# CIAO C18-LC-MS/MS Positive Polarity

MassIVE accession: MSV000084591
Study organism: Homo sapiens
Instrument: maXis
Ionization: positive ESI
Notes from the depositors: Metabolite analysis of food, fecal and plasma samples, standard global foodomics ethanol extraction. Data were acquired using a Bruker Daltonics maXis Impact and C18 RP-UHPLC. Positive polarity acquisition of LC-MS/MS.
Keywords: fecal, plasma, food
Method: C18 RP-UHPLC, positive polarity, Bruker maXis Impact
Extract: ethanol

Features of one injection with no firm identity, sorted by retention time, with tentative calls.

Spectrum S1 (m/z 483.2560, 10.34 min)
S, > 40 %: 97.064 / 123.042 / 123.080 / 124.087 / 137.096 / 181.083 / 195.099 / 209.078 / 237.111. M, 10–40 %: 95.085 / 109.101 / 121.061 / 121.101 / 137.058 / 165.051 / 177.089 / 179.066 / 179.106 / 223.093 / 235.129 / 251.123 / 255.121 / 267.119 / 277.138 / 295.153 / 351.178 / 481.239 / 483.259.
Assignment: Small ions: 124.087 C6H10N3+, 109.101 C8H13+, 95.085 C7H11+. Formula: undetermined. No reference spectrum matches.

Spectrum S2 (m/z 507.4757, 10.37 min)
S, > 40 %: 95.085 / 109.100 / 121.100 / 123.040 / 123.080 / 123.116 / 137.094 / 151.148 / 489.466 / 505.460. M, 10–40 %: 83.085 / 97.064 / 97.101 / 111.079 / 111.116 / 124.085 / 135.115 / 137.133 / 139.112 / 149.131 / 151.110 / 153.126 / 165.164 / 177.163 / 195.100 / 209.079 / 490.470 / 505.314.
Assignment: Small ions: 151.148 C11H19+, 123.116 C9H15+, 109.100 C8H13+, 97.101 C7H13+, 95.085 C7H11+, 83.085 C6H11+. Formula: undetermined. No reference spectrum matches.

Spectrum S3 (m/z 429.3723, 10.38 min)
S, > 40 %: 165.090 [C10H13O2+]. M, 10–40 %: 123.079 / 137.095 [C9H13O+] / 149.095 [C10H13O+] / 163.111 [C11H15O+] / 177.091 [C11H13O2+] / 191.107 [C12H15O2+] / 205.122 [C13H17O2+] / 219.136 [C14H19O2+] / 429.374 [C29H49O2+ (precursor)]. W, ≤ 10 %: 95.083 / 97.063 [C6H9O+] / 107.084 [C8H11+] / 109.101 [C8H13+] / 121.100 / 123.041 / 124.086 / 139.074 [C8H11O2+] / 151.075 [C9H11O2+] / 166.093 / 179.105 / 181.083 / 209.077 / 233.154.
Assignment: Tentative composition C29H49O2+.
Chance of each structure: Cc1c(C)c2c(c(C)c1O)C=CC(C)(CCCC(C)CCCC(C)CCCC(C)C)O2 as [M+H]+ (0.30) | Tocopherylquinone, CC1=C(C)C(=O)C(CCC(C)(O)CCCC(C)CCCC(C)CCCC(C)C)=C(C)C1=O as [M+H-H2O]+ (0.07) | something else (0.63)

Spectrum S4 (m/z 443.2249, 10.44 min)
S, > 40 %: 97.064 [C6H9O+] / 123.042 / 123.080 / 124.085 / 181.084 / 183.062 [C7H12NaO4+] / 237.109 [C11H18NaO4+] / 255.118. M, 10–40 %: 109.063 / 109.102 / 113.059 [C6H9O2+] / 119.085 [C9H11+] / 121.063 / 121.099 / 137.057 / 137.095 [C9H13O+] / 165.089 / 169.087 / 177.090 [C11H13O2+] / 179.069 [C10H11O3+] / 179.107 / 193.084 [C11H13O3+] / 195.102 [C11H15O3+] / 197.078 / 237.145 [C12H22NaO3+] / 251.125 / 253.143 [C14H21O4+] / 443.223 [C20H36NaO9+ (precursor)].
Assignment: Tentative composition C20H36NaO9+. This scan alone may not settle the call.

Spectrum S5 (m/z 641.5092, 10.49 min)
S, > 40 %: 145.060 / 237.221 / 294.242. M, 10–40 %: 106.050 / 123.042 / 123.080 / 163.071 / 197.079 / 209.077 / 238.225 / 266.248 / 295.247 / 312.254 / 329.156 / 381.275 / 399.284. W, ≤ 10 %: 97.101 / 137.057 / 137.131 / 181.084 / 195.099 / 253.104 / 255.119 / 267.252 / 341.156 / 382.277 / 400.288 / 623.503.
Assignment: Ion formula C36H69N2O7+; adduct and structure open.

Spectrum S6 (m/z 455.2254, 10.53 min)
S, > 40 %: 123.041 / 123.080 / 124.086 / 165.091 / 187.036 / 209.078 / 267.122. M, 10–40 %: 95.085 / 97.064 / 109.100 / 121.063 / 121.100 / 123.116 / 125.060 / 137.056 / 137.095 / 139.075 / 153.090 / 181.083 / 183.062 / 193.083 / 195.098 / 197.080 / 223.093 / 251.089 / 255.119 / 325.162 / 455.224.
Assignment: Small ions: 153.090 C9H13O2+, 123.116 C9H15+, 109.100 C8H13+, 97.064 C6H9O+, 95.085 C7H11+. Formula: undetermined. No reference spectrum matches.

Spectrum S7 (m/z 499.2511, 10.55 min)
S, > 40 %: 123.042 / 123.079 / 124.087 / 181.083 / 237.109 [C11H18NaO4+] / 255.121. M, 10–40 %: 97.064 [C6H9O+] / 99.043 [C5H7O2+] / 109.064 [C7H9O+] / 113.059 [C6H9O2+] / 121.101 / 125.060 [C7H9O2+] / 137.056 / 137.096 [C9H13O+] / 139.074 [C8H11O2+] / 163.073 [C8H12NaO2+] / 177.089 / 183.061 / 193.085 [C11H13O3+] / 195.099 [C9H16NaO3+] / 197.077 / 209.079 / 223.094 [C10H16NaO4+] / 239.089 / 251.124 [C12H20NaO4+] / 253.142 [C14H21O4+] / 325.161 [C15H26NaO6+] / 369.189 [C19H29O7+].
Assignment: Tentative composition C23H40NaO10+.

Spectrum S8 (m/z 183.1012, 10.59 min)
S, > 40 %: 123.080. M, 10–40 %: 91.054 [C7H7+ (loss of C3H8O3)] / 105.070 [C8H9+ (loss of C2H6O3)] / 108.055. W, ≤ 10 %: 95.085 [C7H11+ (loss of C3H4O3)] / 103.053 [C8H7+ (loss of C2H8O3)] / 107.086 [C8H11+ (loss of C2H4O3)] / 109.099 / 116.973 / 119.086 [C9H11+ (loss of CH2O2 + H2O)] / 124.083.
Assignment: C10H15O3+; most likely C10H14O3 as [M+H]+. No structure assigned. This scan alone may not settle the call.

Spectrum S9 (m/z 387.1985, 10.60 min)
S, > 40 %: 97.064 [C6H9O+] / 109.064 [C7H9O+]. M, 10–40 %: 121.100 / 123.080 / 133.100 [C10H13+] / 137.094 [C7H14NaO+] / 183.062 [C7H12NaO4+] / 255.120 / 367.336 / 385.345. W, ≤ 10 %: 81.068 [C6H9+] / 95.084 [C7H11+] / 98.067 / 109.100 [C8H13+] / 110.067 / 119.085 [C9H11+] / 123.041 / 135.115 [C10H15+] / 139.075 [C8H11O2+] / 145.102 / 149.133 [C11H17+] / 159.116 [C12H15+] / 161.131 / 173.131 [C13H17+] / 179.105 [C11H15O2+] / 187.147 [C14H19+] / 197.079 / 387.198 [C17H32NaO8+ (precursor)].
Assignment: Tentative composition C17H32NaO8+. This ion alone may not settle the call.

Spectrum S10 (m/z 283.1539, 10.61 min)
S, > 40 %: 123.080 / 137.096 [C9H13O+]. M, 10–40 %: 97.063 / 99.043 [C5H7O2+] / 109.063 / 109.100 [C8H13+] / 111.043 [C6H7O2+] / 111.080 [C7H11O+] / 113.058 [C6H9O2+] / 119.084 [C9H11+] / 121.102 / 123.117 [C9H15+] / 125.096 [C8H13O+] / 133.101 [C10H13+] / 135.078 / 139.076 [C8H11O2+] / 147.081 [C10H11O+] / 149.096 [C10H13O+] / 151.073 / 159.116 [C12H15+] / 165.088 / 177.128 / 179.105 [C11H15O2+]. W, ≤ 10 %: 107.084 / 139.111 [C9H15O+] / 145.102 / 147.115 [C11H15+] / 189.126 [C13H17O+ (loss of C2H6O4)].
Assignment: [M+H]+ of C15H22O5, probably artemisinin, CC1CCC2C(C)C(=O)OC3OC4(C)CCC1C32OO4.
Chance of each structure for C15H22O5 [M+H]+: artemisinin, CC1CCC2C(C)C(=O)OC3OC4(C)CCC1C32OO4 (0.71) | CC1CCC2CC(=O)OC3(C)OC4(C)CCC1C23OO4 (0.05) | CC1CCC23OOC(C)(O2)C2OC3(C1)C(C)C(=O)C2C (0.04) | CC1COC2OC3(C)CCC4C(C)C(=O)CC1C24OO3 (0.03) | something else (0.17)

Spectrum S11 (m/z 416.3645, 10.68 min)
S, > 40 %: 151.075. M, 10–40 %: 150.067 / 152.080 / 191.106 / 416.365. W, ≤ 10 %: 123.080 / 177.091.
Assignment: Small ions: 151.075 C9H11O2+. Formula: undetermined. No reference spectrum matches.

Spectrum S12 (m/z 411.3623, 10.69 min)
S, > 40 %: 97.064 [C6H9O+] / 109.064 [C7H9O+] / 123.080 / 151.075. M, 10–40 %: 81.069 [C6H9+] / 95.084 [C7H11+] / 109.100 [C8H13+] / 119.085 [C9H11+] / 121.100 / 123.039 / 123.116 [C9H15+] / 124.085 / 125.059 / 133.100 [C10H13+] / 135.116 [C10H15+] / 145.103 / 149.095 [C10H13O+] / 149.130 / 159.116 [C12H15+] / 163.074 / 163.145 / 177.089 / 179.068 / 191.105 / 205.121 / 223.093 / 237.106 / 411.362 [C29H47O+ (precursor)].
Assignment: Tentative composition C29H47O+. This ion alone may not settle the call.

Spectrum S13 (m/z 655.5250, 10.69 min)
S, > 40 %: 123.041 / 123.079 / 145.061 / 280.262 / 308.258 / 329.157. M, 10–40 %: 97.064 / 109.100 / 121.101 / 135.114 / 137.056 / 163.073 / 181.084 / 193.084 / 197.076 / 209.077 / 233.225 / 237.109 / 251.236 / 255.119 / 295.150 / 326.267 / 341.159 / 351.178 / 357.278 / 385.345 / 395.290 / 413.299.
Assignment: C37H71N2O7+; most likely C37H70N2O7 as [M+H]+. No structure assigned.

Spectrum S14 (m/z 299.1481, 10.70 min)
S, > 40 %: 109.101 [C8H13+] / 123.080 / 137.095 [C9H13O+]. M, 10–40 %: 85.028 [C4H5O2+] / 95.085 [C7H11+] / 97.028 [C5H5O2+] / 97.064 [C6H9O+] / 107.084 / 109.064 [C7H9O+] / 111.043 [C6H7O2+] / 112.049 / 113.058 [C6H9O2+] / 119.085 [C9H11+] / 121.100 / 123.116 [C9H15+] / 125.058 / 125.095 [C8H13O+] / 133.099 / 139.073 / 139.111 [C9H15O+] / 151.074 [C9H11O2+] / 159.115 / 161.132 [C12H17+] / 167.071 / 173.130 / 179.106 [C11H15O2+] / 181.084 / 193.121 [C12H17O2+].
Assignment: Tentative composition C15H23O6+.

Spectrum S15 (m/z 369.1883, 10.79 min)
S, > 40 %: 109.100 [C8H13+] / 121.101 / 123.080 / 124.085. M, 10–40 %: 95.085 [C7H11+] / 97.064 [C6H9O+] / 105.070 [C8H9+] / 107.085 [C8H11+] / 109.063 / 113.058 [C6H9O2+] / 121.063 [C6H10NaO+] / 123.041 / 123.117 [C9H15+] / 125.095 [C8H13O+] / 133.101 [C10H13+] / 135.079 [C9H11O+] / 135.116 [C10H15+] / 137.095 [C9H13O+] / 149.131 [C11H17+] / 153.092 / 161.129 / 179.104 [C9H16NaO2+] / 181.084 / 183.061 [C7H12NaO4+] / 209.079 / 223.095 / 237.108 [C11H18NaO4+] / 255.120.
Assignment: Tentative composition C17H30NaO7+. This ion alone may not settle the call.

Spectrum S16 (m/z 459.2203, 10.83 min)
S, > 40 %: 123.041 / 123.080 / 124.085. M, 10–40 %: 97.065 [C6H9O+] / 99.043 [C5H7O2+] / 107.085 [C8H11+] / 109.063 [C7H9O+] / 109.100 [C8H13+] / 111.043 [C6H7O2+] / 111.080 [C7H11O+] / 113.060 [C6H9O2+] / 115.076 / 121.062 [C6H10NaO+] / 121.100 / 137.057 / 137.094 / 138.062 / 139.074 [C8H11O2+] / 149.095 [C10H13O+] / 161.095 [C11H13O+] / 165.090 [C10H13O2+] / 169.087 / 179.105 [C11H15O2+] / 181.084 / 193.083 [C9H14NaO3+] / 195.100 [C11H15O3+] / 255.121 / 269.136 [C14H21O5+].
Assignment: Tentative composition C20H36NaO10+. This ion alone may not settle the call.

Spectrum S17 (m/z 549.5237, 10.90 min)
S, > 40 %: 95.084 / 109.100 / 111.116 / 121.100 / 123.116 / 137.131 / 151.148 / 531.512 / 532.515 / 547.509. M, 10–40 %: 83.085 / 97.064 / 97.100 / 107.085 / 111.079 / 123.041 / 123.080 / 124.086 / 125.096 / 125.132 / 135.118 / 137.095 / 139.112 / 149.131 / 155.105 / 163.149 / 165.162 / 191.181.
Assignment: Mass differences fit H2O to 531.512. Formula candidates: C36H69O3+ (59% of fragment height). Assuming C36H69O3+: peaks explained: 531.512 C36H67O2+, 165.162 C12H21+, 155.105 C9H15O2+, 151.148 C11H19+, 149.131 C11H17+, 139.112 C9H15O+, 137.131 C10H17+, 137.095 C9H13O+, 125.132 C9H17+, 125.096 C8H13O+, 123.116 C9H15+, 111.116 C8H15+, 111.079 C7H11O+, 109.100 C8H13+, 107.085 C8H11+, 97.100 C7H13+, 97.064 C6H9O+, 95.084 C7H11+, 83.085 C6H11+. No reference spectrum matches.

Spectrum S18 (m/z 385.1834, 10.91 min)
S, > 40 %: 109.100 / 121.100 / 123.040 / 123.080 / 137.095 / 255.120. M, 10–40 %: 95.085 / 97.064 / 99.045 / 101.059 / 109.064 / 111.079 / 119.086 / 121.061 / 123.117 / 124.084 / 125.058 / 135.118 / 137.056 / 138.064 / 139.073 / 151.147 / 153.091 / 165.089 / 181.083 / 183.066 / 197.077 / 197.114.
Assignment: Small ions: 151.147 C11H19+, 137.095 C9H13O+, 123.117 C9H15+, 111.079 C7H11O+, 109.100 C8H13+, 109.064 C7H9O+, 101.059 C5H9O2+, 97.064 C6H9O+, 95.085 C7H11+. Formula: undetermined. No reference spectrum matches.

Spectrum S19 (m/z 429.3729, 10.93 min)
S, > 40 %: 165.090 [C10H13O2+]. M, 10–40 %: 164.083 [C10H12O2+•] / 166.094 / 177.090 [C11H13O2+] / 205.122 [C13H17O2+]. W, ≤ 10 %: 137.095 [C9H13O+] / 149.096 [C10H13O+] / 163.111 [C11H15O+] / 191.106 [C12H15O2+] / 219.138 [C14H19O2+] / 429.372 [C29H49O2+ (precursor)].
Assignment: C29H49O2+; most likely C29H48O2 as [M+H]+. No structure assigned. Likely class: Prenol lipids.
Chance of each structure for C29H48O2 [M+H]+: C=C(C)CCCC(C)CCCC(C)CCCC1(C)CCc2c(C)c(O)c(C)c(C)c2O1 (0.30) | C=C(C)C(CCC(C)CCCC(C)C)CCC1(C)CCc2c(C)c(O)c(C)c(C)c2O1 (0.03) | something else (0.67)
